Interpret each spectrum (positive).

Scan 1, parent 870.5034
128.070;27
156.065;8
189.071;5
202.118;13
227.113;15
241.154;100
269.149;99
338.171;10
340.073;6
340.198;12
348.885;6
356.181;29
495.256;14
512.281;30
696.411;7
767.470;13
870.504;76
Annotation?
By mass alone: 156.065 C7H10NO3+, 128.070 C6H10NO2+. No confident formula. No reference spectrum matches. Retention time: 9.5 min.

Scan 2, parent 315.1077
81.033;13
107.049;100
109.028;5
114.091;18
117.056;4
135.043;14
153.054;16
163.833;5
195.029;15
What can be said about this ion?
Ion C14H19O8+, likely [M+H]+ of C14H18O8; structure open. Estimated probability 0.70. Retention time: 9.6 min.
Fragment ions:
81.033 C5H5O+
107.049 C7H7O+
109.028 C6H5O2+
135.043 C8H7O2+
153.054 C8H9O3+
195.029 C9H7O5+

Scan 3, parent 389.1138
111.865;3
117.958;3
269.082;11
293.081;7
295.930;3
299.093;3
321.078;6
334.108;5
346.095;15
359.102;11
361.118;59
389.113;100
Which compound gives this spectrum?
Neutral losses: CO to 361.118, CH2O to 359.102. No confident formula. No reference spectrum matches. Retention time: 9.6 min.

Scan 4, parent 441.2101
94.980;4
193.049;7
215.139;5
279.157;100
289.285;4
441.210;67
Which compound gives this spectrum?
Ion C20H34NaO9+, likely [M+Na]+ of C20H34O9; structure open. Another ion of the same compound would help confirm this. Estimated probability 0.82. Retention time: 9.6 min.
Fragment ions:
193.049 C10H9O4+
279.157 C14H24NaO4+
441.210 C20H34NaO9+ precursor

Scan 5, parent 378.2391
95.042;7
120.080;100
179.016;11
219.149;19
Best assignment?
Best ion formula, uncertain: C20H32N3O4+. Estimated probability 0.68. Retention time: 9.6 min.
Structure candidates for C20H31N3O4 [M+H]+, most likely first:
0.05 Leu-Phe-Val, CC(C)CC(N)C(=O)NC(Cc1ccccc1)C(=O)NC(C(=O)O)C(C)C
0.04 Phe-Leu-Val, CC(C)CC(NC(=O)C(N)Cc1ccccc1)C(=O)NC(C(=O)O)C(C)C
0.03 COC(=O)C(NC(=O)C(Cc1ccccc1)NC(=O)C(N)C(C)C)C(C)C (in silico)
0.88 something else
Fragment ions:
120.080 C8H10N+
219.149 C13H19N2O+

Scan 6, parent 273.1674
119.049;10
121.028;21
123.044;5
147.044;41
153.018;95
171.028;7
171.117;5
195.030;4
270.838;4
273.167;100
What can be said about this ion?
No confident formula. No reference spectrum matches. Retention time: 9.7 min.

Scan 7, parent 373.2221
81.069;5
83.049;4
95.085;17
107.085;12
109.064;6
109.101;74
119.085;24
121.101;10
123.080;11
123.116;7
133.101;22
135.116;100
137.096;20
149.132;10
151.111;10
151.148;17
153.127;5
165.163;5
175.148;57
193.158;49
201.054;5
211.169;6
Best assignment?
Ion C19H33O7+, likely [M+H]+ of C19H32O7; structure open. Class: Fatty Acyls. Estimated probability 0.97. Retention time: 9.7 min.
Structure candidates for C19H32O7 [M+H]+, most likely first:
0.12 CC1=CC(=O)CC(C)(C)C1CCC(C)OC1OC(CO)C(O)C(O)C1O
0.88 something else
Fragment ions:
81.069 C6H9+
83.049 C5H7O+
95.085 C7H11+
107.085 C8H11+
109.064 C7H9O+
109.101 C8H13+
119.085 C9H11+
121.101 C9H13+
123.080 C8H11O+
123.116 C9H15+
133.101 C10H13+
135.116 C10H15+
137.096 C9H13O+
149.132 C11H17+
151.111 C10H15O+
151.148 C11H19+
153.127 C10H17O+
165.163 C12H21+
175.148 C13H19+
193.158 C13H21O+
201.054 C12H9O3+
211.169 C13H23O2+

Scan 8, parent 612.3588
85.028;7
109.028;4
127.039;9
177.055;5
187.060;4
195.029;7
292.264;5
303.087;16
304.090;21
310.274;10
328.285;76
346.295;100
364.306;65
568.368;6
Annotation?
Best ion formula, uncertain: C28H54NO13+. Retention time: 9.8 min.

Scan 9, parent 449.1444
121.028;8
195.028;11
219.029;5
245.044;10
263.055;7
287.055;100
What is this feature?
Ion C22H25O10+, likely [M+H]+ of C22H24O10; structure open. Estimated probability 0.87. Retention time: 9.8 min.
Fragment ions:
121.028 C7H5O2+
195.028 C9H7O5+
219.029 C11H7O5+
245.044 C13H9O5+
287.055 C15H11O6+

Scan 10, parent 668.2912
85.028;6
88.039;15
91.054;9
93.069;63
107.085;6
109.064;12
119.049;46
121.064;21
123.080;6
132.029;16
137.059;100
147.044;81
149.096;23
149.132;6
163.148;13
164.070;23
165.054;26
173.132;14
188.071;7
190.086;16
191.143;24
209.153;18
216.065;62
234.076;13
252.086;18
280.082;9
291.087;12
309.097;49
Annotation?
Ion C32H46NO14+, likely [M+H]+ of C32H45NO14; structure open. Estimated probability 0.81. Retention time: 9.8 min.
Fragment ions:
85.028 C4H5O2+
88.039 C3H6NO2+
91.054 C7H7+
93.069 C7H9+
107.085 C8H11+
109.064 C7H9O+
119.049 C8H7O+
121.064 C8H9O+
123.080 C8H11O+
132.029 C4H6NO4+
137.059 C8H9O2+
147.044 C9H7O2+
149.096 C10H13O+
149.132 C11H17+
163.148 C12H19+
164.070 C9H10NO2+
165.054 C9H9O3+
173.132 C13H17+
188.071 C11H10NO2+
190.086 C11H12NO2+
191.143 C13H19O+
209.153 C13H21O2+
216.065 C12H10NO3+
234.076 C12H12NO4+
252.086 C12H14NO5+

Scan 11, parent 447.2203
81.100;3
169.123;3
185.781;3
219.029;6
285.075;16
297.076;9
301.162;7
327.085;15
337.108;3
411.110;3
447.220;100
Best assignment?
Best ion formula, uncertain: C19H36NaO10+. Retention time: 9.8 min.

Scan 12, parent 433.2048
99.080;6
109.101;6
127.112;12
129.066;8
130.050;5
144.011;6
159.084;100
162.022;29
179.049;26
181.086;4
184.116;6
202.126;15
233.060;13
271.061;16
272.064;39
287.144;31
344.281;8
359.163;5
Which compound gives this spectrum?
The ion is C18H34NaO10+. Another ion of the same compound would help confirm this. Much of the strong signal is not assigned to this ion. Retention time: 9.8 min.

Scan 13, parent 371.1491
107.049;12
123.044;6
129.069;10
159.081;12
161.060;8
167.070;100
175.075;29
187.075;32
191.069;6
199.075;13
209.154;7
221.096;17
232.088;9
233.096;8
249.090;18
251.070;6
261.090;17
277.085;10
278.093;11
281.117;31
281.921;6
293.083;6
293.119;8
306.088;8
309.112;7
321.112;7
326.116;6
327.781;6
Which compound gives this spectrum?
Best ion formula, uncertain: C21H23O6+. Estimated probability 0.88. Retention time: 9.8 min.
Structure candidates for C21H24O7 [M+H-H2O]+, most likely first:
0.20 Simulanol, COc1cc(C2Oc3c(OC)cc(C=CCO)cc3C2CO)cc(OC)c1O
0.80 something else
Fragment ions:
107.049 C7H7O+
123.044 C7H7O2+
129.069 C10H9+
159.081 C11H11O+
161.060 C10H9O2+
167.070 C9H11O3+
175.075 C11H11O2+
187.075 C12H11O2+
191.069 C11H11O3+
199.075 C13H11O2+
221.096 C16H13O+
233.096 C17H13O+
249.090 C17H13O2+
251.070 C16H11O3+
261.090 C18H13O2+
277.085 C18H13O3+ (C3H10O3 lost)
278.093 C18H14O3+•
281.117 C18H17O3+ (C3H6O3 lost)
321.112 C20H17O4+ (CH6O2 lost)

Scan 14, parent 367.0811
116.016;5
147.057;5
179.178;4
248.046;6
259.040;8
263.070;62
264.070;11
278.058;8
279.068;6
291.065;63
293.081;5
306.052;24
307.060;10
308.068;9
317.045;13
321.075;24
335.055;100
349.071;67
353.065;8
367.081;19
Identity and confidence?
Ion C20H15O7+, likely [M+H]+ of C20H14O7; structure open. Retention time: 9.9 min.

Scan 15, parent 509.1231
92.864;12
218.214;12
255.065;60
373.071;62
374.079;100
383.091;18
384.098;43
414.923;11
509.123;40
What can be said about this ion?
Best ion formula, uncertain: C30H21O8+. Another ion of the same compound would help confirm this. Retention time: 9.9 min.

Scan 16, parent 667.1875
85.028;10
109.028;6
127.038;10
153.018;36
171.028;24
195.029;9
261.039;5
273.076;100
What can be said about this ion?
[M+H]+ of C30H34O17; a weak lead is 6''-O-Malonylnaringin, CC1OC(OC2C(Oc3cc(O)c4c(c3)OC(c3ccc(O)cc3)CC4=O)OC(COC(=O)CC(=O)O)C(O)C2O)C(O)C(O)C1O or something close to it. Class: Flavonoids. Estimated probability 0.54. Retention time: 9.9 min.
Structure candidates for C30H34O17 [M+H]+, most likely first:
0.54 6''-O-Malonylnaringin, CC1OC(OC2C(Oc3cc(O)c4c(c3)OC(c3ccc(O)cc3)CC4=O)OC(COC(=O)CC(=O)O)C(O)C2O)C(O)C(O)C1O
0.46 something else
Fragment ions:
85.028 C4H5O2+
109.028 C6H5O2+
127.038 C6H7O3+
153.018 C7H5O4+
171.028 C7H7O5+
195.029 C9H7O5+
261.039 C13H9O6+
273.076 C15H13O5+

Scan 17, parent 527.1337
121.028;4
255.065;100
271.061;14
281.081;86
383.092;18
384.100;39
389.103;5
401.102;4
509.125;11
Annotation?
Best ion formula, uncertain: C30H23O9+. This spectrum alone may not be enough to confirm it. Retention time: 10.0 min.

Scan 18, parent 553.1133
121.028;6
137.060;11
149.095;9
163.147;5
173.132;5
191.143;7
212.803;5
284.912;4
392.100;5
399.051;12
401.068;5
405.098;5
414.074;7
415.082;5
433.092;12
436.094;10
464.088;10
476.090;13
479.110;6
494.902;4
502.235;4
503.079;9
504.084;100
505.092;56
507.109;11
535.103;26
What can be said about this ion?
Ion C31H21O10+, likely [M+H]+ of C31H20O10; structure open. Retention time: 10.0 min.

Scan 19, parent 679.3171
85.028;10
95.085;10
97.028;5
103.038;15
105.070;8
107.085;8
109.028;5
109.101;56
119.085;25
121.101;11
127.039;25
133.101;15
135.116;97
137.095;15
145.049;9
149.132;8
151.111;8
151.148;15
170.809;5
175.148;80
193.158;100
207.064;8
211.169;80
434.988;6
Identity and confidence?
Ion C31H51O16+, likely [M+H]+ of C31H50O16; structure open. Estimated probability 0.88. Retention time: 10.0 min.
Fragment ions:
85.028 C4H5O2+
95.085 C7H11+
97.028 C5H5O2+
103.038 C4H7O3+
105.070 C8H9+
107.085 C8H11+
109.028 C6H5O2+
109.101 C8H13+
119.085 C9H11+
121.101 C9H13+
127.039 C6H7O3+
133.101 C10H13+
135.116 C10H15+
137.095 C9H13O+
145.049 C6H9O4+
149.132 C11H17+
151.111 C10H15O+
151.148 C11H19+
175.148 C13H19+
193.158 C13H21O+
207.064 C11H11O4+
211.169 C13H23O2+

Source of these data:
Sample origin: Sorghum bicolor
Instrument: Orbitrap Fusion
Sample metadata: material: root; method: HSS T3 reversed-phase LC, positive ESI, Orbitrap Fusion; strain: accession PI56
Title: Sorghum Root Metabolomics
